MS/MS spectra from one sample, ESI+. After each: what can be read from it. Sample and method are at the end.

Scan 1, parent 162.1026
90.9767	1
94.0652	1	C6H8N+ (loss of C3H4N2)
95.0605	1	C5H7N2+ (loss of C4H5N)
105.0337	5
121.0762	3	C7H9N2+ (loss of C2H3N)
122.0713	4	C6H8N3+ (loss of C3H4)
122.0838	1	C7H10N2+•
122.0966	2	C8H12N+ (loss of CN2)
123.0792	2	C6H9N3+•
135.0918	1	C8H11N2+ (loss of HCN)
136.0870	1	C7H10N3+ (loss of C2H2)
138.9929	3
140.0819	1
145.0761	2	C9H9N2+ (loss of NH3)
146.0717	1	C8H8N3+ (loss of CH4)
146.0956	1
147.0789	1	C8H9N3+•
162.1027	100	C9H12N3+ (precursor)
Result: Ion formula C9H12N3+; adduct and structure open. Retention 7.7 min.

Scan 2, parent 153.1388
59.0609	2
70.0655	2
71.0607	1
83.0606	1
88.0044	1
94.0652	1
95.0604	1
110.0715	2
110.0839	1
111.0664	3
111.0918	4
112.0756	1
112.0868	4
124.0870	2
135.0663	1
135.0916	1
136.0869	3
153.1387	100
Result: Ion formula C9H17N2+; adduct and structure open. Retention 7.7 min.

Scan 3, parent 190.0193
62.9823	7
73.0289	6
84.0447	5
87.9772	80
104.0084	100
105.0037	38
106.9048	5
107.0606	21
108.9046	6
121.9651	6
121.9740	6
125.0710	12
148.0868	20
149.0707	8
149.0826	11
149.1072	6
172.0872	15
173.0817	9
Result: No annotation. Retention 7.6 min.

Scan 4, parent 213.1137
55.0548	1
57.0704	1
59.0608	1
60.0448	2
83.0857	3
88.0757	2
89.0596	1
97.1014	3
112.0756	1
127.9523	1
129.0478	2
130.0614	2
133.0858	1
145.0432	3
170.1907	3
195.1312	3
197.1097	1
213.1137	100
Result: Ion formula probably C12H13N4+. This ion alone may not settle the call. Retention 7.6 min.

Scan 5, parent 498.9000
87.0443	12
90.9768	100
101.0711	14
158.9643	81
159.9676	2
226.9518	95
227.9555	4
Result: Probably not a sample metabolite as such: salt cluster ion, C7H3O10F6Na6+. Retention 7.6 min.

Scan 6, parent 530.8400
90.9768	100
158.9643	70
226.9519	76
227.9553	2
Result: Probably not a sample metabolite as such: salt cluster ion, C5H9O12Cl2Na7K+. Retention 7.7 min.

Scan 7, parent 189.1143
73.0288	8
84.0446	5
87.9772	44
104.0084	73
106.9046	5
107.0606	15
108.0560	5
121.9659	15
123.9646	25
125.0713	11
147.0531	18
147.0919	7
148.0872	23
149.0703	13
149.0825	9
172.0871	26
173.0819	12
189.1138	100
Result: Ion formula C10H13N4+; adduct and structure open. A better scan would help confirm this. Retention 7.7 min.

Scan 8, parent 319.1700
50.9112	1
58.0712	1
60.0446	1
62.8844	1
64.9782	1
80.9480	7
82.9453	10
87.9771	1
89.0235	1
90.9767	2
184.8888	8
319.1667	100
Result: Fragments with one fitting formula: 89.0235 C3H5O3+, 60.0446 C2H6NO+. Retention 7.6 min.

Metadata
Organism or sample type: Homo sapiens
MS platform: Q Exactive
Material: feces
Time: day 6
Extract: ethanol-water (9:1)
Method: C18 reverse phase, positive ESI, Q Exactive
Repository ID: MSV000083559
